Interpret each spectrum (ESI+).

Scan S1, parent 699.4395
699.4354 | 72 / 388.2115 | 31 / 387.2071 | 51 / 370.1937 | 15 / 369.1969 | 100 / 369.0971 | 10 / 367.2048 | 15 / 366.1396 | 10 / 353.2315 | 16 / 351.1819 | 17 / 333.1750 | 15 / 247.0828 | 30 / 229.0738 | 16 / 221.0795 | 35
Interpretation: Unknown. Elutes at 4.1 min.

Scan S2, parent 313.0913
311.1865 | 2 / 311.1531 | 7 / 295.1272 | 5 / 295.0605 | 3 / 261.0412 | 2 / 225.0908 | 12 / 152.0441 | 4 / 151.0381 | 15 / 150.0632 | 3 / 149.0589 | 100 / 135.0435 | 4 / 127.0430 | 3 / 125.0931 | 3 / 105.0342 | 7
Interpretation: Tentative composition C14H17O8+. Elutes at 2.6 min.
Peaks:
  151.0381 C8H7O3+
  149.0589 C9H9O2+

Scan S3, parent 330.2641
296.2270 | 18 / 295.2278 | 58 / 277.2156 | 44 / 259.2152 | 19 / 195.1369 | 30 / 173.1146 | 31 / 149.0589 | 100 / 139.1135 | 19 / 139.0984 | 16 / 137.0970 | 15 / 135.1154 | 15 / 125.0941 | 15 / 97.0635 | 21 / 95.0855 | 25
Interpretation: Ion formula C18H36NO4+; adduct and structure open. Elutes at 5.1 min.

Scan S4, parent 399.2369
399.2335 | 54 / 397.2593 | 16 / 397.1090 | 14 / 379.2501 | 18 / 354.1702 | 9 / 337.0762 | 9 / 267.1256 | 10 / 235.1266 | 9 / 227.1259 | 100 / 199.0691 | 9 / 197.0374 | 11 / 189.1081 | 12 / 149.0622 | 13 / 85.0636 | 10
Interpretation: Unassigned. Elutes at 4.5 min.

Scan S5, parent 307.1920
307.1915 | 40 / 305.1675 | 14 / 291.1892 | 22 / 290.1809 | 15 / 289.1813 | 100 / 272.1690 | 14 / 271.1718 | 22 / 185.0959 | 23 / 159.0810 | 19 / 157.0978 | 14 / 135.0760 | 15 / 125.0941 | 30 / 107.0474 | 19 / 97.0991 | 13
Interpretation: Ion formula C18H27O4+; adduct and structure open. This scan alone may not settle the call. Elutes at 4.7 min.

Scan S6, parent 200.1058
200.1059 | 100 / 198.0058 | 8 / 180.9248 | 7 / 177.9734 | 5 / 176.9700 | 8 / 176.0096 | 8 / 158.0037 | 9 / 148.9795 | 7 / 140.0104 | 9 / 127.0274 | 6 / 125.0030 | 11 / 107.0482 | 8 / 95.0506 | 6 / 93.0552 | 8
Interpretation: Tentative composition C13H14NO+. This scan alone may not settle the call. Elutes at 1.2 min.

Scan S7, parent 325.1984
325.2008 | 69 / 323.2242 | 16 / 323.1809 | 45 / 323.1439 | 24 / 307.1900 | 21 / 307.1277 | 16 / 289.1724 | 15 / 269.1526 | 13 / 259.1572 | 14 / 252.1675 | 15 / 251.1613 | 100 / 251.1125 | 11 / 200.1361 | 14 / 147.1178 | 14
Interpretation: Unassigned. Elutes at 3.4 min.

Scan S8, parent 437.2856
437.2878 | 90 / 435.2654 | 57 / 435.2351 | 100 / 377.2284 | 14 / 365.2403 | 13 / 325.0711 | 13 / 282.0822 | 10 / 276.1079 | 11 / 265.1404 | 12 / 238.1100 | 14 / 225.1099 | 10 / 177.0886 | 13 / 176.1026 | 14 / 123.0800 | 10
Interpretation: No confident match or formula. Elutes at 3.7 min.

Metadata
Organism: Homo sapiens
Mass spectrometer: maXis
Material: feces
Data set: Danone fermentation study
Accession: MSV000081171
